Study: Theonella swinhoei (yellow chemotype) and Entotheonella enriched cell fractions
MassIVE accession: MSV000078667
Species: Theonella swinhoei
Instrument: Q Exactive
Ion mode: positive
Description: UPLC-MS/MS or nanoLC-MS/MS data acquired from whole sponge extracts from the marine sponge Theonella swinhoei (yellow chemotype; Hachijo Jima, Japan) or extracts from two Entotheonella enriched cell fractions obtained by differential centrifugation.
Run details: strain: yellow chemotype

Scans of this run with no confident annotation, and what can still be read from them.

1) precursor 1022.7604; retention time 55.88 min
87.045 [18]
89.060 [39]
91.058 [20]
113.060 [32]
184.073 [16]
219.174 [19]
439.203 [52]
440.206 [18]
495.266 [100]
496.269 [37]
Fragments with one fitting formula: 89.060 C4H9O2+, 87.045 C4H7O2+. Possible markers: 89.060 (polyethylene glycol unit).

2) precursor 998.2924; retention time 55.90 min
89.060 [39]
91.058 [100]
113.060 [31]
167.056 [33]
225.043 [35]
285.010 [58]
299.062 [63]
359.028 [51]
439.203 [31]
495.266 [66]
Fragments with one fitting formula: 89.060 C4H9O2+. Possible markers: 89.060 (polyethylene glycol unit).

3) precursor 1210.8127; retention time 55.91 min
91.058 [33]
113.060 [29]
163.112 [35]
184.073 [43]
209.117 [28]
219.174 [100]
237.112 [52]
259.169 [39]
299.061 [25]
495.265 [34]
Unassigned.

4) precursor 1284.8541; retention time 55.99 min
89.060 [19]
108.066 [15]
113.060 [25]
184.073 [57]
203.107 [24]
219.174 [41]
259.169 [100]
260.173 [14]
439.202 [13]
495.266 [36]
Fragments with one fitting formula: 108.066 C3H10NO3+, 89.060 C4H9O2+. Possible markers: 89.060 (polyethylene glycol unit).

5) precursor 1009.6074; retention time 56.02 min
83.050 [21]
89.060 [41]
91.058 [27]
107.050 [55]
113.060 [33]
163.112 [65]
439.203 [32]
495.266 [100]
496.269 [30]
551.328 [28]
Fragments with one fitting formula: 89.060 C4H9O2+. Possible markers: 89.060 (polyethylene glycol unit).

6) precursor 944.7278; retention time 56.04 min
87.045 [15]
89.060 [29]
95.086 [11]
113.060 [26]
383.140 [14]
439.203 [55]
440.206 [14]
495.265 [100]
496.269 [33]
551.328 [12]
Fragments with one fitting formula: 89.060 C4H9O2+, 87.045 C4H7O2+. Possible markers: 89.060 (polyethylene glycol unit).

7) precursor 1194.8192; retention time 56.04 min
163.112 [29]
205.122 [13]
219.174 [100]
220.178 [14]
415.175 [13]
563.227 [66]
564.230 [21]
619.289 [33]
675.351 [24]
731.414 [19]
[M+NH4]+ of C73H108O12, probably Antioxidant 1010, CC(C)(C)c1cc(CCC(=O)OCC(COC(=O)CCc2cc(C(C)(C)C)c(O)c(C(C)(C)C)c2)(COC(=O)CCc2cc(C(C)(C)C)c(O)c(C(C)(C)C)c2)COC(=O)CCc2cc(C(C)(C)C)c(O)c(C(C)(C)C)c2)cc(C(C)(C)C)c1O. (p = 0.82).
Structure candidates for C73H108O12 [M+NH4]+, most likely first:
  82% Antioxidant 1010, CC(C)(C)c1cc(CCC(=O)OCC(COC(=O)CCc2cc(C(C)(C)C)c(O)c(C(C)(C)C)c2)(COC(=O)CCc2cc(C(C)(C)C)c(O)c(C(C)(C)C)c2)COC(=O)CCc2cc(C(C)(C)C)c(O)c(C(C)(C)C)c2)cc(C(C)(C)C)c1O
  18% none of these
Peak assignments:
  m/z 731.414 C44H59O9+
  m/z 675.351 C40H51O9+
  m/z 219.174 C15H23O+ (*Cc1cc(C(C)(C)C)c(O)c(C(C)(C)C)c1)
  m/z 205.122 C13H17O2+
  m/z 163.112 C11H15O+

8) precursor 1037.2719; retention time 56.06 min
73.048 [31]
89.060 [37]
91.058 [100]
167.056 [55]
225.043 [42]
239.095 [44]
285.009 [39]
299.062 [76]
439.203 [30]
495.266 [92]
Reads as siloxane background ion. (p = 0.95)

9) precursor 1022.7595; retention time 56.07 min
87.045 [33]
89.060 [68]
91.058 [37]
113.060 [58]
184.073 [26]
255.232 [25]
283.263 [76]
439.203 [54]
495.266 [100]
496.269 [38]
Fragments with one fitting formula: 89.060 C4H9O2+, 87.045 C4H7O2+. Possible markers: 89.060 (polyethylene glycol unit).

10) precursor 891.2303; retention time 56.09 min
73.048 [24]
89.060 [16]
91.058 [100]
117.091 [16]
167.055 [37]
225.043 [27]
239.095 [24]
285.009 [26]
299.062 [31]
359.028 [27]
Fragments with one fitting formula: 89.060 C4H9O2+. Possible markers: 89.060 (polyethylene glycol unit).

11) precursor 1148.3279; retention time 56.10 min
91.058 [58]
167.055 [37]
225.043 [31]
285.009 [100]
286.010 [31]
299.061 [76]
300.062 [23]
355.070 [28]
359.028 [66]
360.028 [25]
Reads as siloxane background ion. (p = 0.95)

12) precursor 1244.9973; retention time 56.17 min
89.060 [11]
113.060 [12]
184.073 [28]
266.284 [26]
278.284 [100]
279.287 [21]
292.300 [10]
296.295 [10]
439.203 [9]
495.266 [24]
Fragments with one fitting formula: 89.060 C4H9O2+.

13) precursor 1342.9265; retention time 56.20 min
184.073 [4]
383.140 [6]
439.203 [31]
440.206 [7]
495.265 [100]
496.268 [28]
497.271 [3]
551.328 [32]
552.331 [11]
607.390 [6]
Tentatively Tris(2,4-di-tert-butylphenyl)phosphate, CC(C)(C)c1ccc(OP(=O)(Oc2ccc(C(C)(C)C)cc2C(C)(C)C)Oc2ccc(C(C)(C)C)cc2C(C)(C)C)c(C(C)(C)C)c1 (C42H63O4P, [2M+NH4]+). This ion alone may not settle the call. (p = 0.67).
Peak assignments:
  m/z 184.073 C5H15NO4P+

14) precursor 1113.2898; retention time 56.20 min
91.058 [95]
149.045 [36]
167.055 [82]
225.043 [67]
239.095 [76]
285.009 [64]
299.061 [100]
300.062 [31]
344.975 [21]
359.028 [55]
Reads as siloxane background ion. (p = 0.95)

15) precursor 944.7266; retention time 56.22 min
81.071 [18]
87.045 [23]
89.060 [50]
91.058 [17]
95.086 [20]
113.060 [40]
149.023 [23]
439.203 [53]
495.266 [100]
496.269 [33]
Fragments with one fitting formula: 89.060 C4H9O2+, 87.045 C4H7O2+, 81.071 C6H9+. Possible markers: 89.060 (polyethylene glycol unit).
